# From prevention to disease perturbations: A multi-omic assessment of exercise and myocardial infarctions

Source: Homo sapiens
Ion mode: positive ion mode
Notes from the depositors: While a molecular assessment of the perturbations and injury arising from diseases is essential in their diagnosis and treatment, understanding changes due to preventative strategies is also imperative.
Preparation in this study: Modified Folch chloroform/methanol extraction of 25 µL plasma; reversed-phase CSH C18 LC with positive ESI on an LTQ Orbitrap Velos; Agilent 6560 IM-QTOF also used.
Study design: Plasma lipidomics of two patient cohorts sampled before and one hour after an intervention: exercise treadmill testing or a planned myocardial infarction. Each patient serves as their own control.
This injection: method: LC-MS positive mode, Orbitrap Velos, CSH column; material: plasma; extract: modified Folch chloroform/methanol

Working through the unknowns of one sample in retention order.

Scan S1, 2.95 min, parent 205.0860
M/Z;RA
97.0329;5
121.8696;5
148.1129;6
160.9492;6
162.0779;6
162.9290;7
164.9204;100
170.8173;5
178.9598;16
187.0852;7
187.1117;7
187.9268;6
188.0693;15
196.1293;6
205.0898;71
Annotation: Tentative composition C12H13O3+. This scan alone may not settle the call.

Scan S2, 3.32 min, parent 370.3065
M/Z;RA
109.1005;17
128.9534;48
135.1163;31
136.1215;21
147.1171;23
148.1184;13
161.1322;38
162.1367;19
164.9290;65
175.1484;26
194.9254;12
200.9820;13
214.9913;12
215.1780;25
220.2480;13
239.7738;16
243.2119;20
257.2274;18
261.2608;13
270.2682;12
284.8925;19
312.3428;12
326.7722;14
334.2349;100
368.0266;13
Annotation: Fragments with one fitting formula: 161.1322 C12H17+, 147.1171 C11H15+, 135.1163 C10H15+, 109.1005 C8H13+.

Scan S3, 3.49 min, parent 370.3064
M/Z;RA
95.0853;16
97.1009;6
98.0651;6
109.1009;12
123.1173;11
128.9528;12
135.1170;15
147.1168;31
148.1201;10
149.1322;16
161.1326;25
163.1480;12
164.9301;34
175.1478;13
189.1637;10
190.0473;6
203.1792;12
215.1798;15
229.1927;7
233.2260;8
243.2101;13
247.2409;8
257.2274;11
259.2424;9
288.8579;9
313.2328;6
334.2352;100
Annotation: Fragments with one fitting formula: 163.1480 C12H19+, 161.1326 C12H17+, 149.1322 C11H17+, 147.1168 C11H15+, 135.1170 C10H15+, 123.1173 C9H15+, 109.1009 C8H13+, 97.1009 C7H13+, 95.0853 C7H11+.

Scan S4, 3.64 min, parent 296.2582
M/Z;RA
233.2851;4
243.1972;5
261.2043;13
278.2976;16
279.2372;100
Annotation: The ion is C18H34NO2+. This scan alone may not settle the call. Some main peaks are unassigned, so the spectrum may be mixed.

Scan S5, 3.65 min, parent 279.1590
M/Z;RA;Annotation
149.0234;100;C8H5O3+
Annotation: C16H23O4+; most likely C16H22O4 as [M+H]+. No structure assigned. Likely class: Benzene and substituted derivatives.
Ranked candidates for C16H22O4 [M+H]+: Dibutyl phthalate, CCCCOC(=O)c1ccccc1C(=O)OCCCC (0.30); Diisobutyl phthalate, CC(C)COC(=O)c1ccccc1C(=O)OCC(C)C (0.07); MEHP, CCCCC(CC)COC(=O)c1ccccc1C(=O)O (0.05); something else (0.58)

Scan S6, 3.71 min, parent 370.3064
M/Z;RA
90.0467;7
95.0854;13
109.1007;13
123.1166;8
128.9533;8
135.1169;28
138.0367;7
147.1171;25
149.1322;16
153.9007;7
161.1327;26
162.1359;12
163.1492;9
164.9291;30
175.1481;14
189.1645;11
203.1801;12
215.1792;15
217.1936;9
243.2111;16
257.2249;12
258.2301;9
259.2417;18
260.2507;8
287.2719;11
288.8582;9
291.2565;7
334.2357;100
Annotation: Fragments with one fitting formula: 161.1327 C12H17+, 149.1322 C11H17+, 147.1171 C11H15+, 135.1169 C10H15+, 123.1166 C9H15+, 109.1007 C8H13+, 95.0854 C7H11+.

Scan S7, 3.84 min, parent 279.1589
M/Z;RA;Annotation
109.1008;2;
135.1171;2;
149.0235;100;C8H5O3+
261.2218;2;
Annotation: C16H23O4+; most likely C16H22O4 as [M+H]+. No structure assigned.
Ranked candidates for C16H22O4 [M+H]+: Dibutyl phthalate, CCCCOC(=O)c1ccccc1C(=O)OCCCC (0.30); Diisobutyl phthalate, CC(C)COC(=O)c1ccccc1C(=O)OCC(C)C (0.07); MEHP, CCCCC(CC)COC(=O)c1ccccc1C(=O)O (0.05); something else (0.58)

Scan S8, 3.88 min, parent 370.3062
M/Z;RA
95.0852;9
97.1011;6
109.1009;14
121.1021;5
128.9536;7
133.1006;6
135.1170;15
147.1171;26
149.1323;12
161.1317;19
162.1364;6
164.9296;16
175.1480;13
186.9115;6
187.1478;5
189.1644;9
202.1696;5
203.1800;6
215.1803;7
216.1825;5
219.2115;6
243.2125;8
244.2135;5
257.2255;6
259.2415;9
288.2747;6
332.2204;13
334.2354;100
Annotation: Fragments with one fitting formula: 161.1317 C12H17+, 149.1323 C11H17+, 147.1171 C11H15+, 135.1170 C10H15+, 133.1006 C10H13+, 109.1009 C8H13+, 97.1011 C7H13+, 95.0852 C7H11+.

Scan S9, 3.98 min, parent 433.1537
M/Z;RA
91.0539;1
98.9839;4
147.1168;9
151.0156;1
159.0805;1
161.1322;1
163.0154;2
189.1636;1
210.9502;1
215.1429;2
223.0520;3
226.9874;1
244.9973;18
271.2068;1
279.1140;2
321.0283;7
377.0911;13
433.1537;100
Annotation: Precursor loses C4H8 to 377.0911. Fragments with one fitting formula: 147.1168 C11H15+. Tentative formulas, best first: C19H31O7P2+ 0.19.

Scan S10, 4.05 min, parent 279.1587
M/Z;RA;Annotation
95.0852;3;
109.1008;2;
149.0233;100;C8H5O3+
261.2200;3;
262.2245;3;
Annotation: C16H23O4+; most likely C16H22O4 as [M+H]+. No structure assigned. Likely class: Benzene and substituted derivatives.
Ranked candidates for C16H22O4 [M+H]+: Dibutyl phthalate, CCCCOC(=O)c1ccccc1C(=O)OCCCC (0.30); Diisobutyl phthalate, CC(C)COC(=O)c1ccccc1C(=O)OCC(C)C (0.07); MEHP, CCCCC(CC)COC(=O)c1ccccc1C(=O)O (0.05); something else (0.58)

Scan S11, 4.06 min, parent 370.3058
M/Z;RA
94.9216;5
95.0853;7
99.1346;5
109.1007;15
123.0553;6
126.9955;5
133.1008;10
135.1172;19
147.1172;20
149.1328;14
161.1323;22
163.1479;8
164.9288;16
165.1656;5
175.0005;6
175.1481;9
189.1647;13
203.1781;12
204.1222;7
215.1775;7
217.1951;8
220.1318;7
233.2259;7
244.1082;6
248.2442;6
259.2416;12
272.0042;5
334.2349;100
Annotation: Fragments with one fitting formula: 163.1479 C12H19+, 161.1323 C12H17+, 149.1328 C11H17+, 147.1172 C11H15+, 135.1172 C10H15+, 133.1008 C10H13+, 123.0553 C6H7N2O+, 109.1007 C8H13+, 95.0853 C7H11+.

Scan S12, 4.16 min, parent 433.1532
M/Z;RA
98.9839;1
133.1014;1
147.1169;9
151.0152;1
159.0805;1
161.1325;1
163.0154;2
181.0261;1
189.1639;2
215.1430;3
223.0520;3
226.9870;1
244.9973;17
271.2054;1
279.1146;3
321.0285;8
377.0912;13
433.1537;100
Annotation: Precursor loses C4H8 to 377.0912. Fragments with one fitting formula: 161.1325 C12H17+, 147.1169 C11H15+. Tentative formulas, best first: C19H31O7P2+ 0.44; C24H27NaO4P+ 0.13.

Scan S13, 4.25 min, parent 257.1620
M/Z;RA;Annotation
98.9751;1;
102.0911;1;C5H12NO+
159.0810;1;C11H11O+ loss of C3H11N2Na
238.8776;1;
257.1622;100;C14H22N2NaO+ precursor
Annotation: Tentative composition C14H22N2NaO+.

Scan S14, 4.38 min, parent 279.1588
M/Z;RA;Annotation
95.0850;3;
109.1013;4;
123.1168;3;
149.0232;100;C8H5O3+
149.1335;2;
244.2121;2;
261.2205;5;
262.2241;7;
Annotation: C16H23O4+; most likely C16H22O4 as [M+H]+. No structure assigned.
Ranked candidates for C16H22O4 [M+H]+: Dibutyl phthalate, CCCCOC(=O)c1ccccc1C(=O)OCCCC (0.30); Diisobutyl phthalate, CC(C)COC(=O)c1ccccc1C(=O)OCC(C)C (0.07); MEHP, CCCCC(CC)COC(=O)c1ccccc1C(=O)O (0.05); something else (0.58)

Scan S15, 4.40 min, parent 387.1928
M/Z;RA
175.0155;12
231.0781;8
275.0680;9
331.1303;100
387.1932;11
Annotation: Precursor loses C4H8 to 331.1303. Tentative formulas, best first: C19H32O6P+ 0.39.

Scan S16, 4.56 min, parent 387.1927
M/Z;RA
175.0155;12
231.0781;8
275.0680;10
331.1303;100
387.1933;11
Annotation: Precursor loses C4H8 to 331.1303. Tentative formulas, best first: C19H32O6P+ 0.46.

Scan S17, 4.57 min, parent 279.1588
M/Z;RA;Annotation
95.0852;6;C7H11+
109.1012;6;C8H13+
110.1049;2;
121.1009;2;
123.1163;2;
149.0234;100;C8H5O3+
149.1330;2;
151.1482;2;
163.1471;2;
243.2109;4;
244.2145;8;
261.2214;12;
262.2244;19;
Annotation: C16H23O4+; most likely C16H22O4 as [M+H]+. No structure assigned. Likely class: Benzene and substituted derivatives.
Ranked candidates for C16H22O4 [M+H]+: Dibutyl phthalate, CCCCOC(=O)c1ccccc1C(=O)OCCCC (0.30); Diisobutyl phthalate, CC(C)COC(=O)c1ccccc1C(=O)OCC(C)C (0.07); MEHP, CCCCC(CC)COC(=O)c1ccccc1C(=O)O (0.05); something else (0.58)

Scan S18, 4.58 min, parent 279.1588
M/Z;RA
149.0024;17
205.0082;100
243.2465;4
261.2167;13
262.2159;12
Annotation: The ion is C16H23O4+. This scan alone may not settle the call. Some main peaks are unassigned, so the spectrum may be mixed.

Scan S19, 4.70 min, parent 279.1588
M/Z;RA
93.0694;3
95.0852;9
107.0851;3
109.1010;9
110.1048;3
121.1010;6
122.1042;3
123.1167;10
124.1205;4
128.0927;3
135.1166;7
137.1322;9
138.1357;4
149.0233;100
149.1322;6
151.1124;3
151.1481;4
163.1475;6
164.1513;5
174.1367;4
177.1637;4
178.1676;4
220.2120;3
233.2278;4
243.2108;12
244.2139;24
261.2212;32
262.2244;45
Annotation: C16H23O4+; most likely C16H22O4 as [M+H]+. No structure assigned.
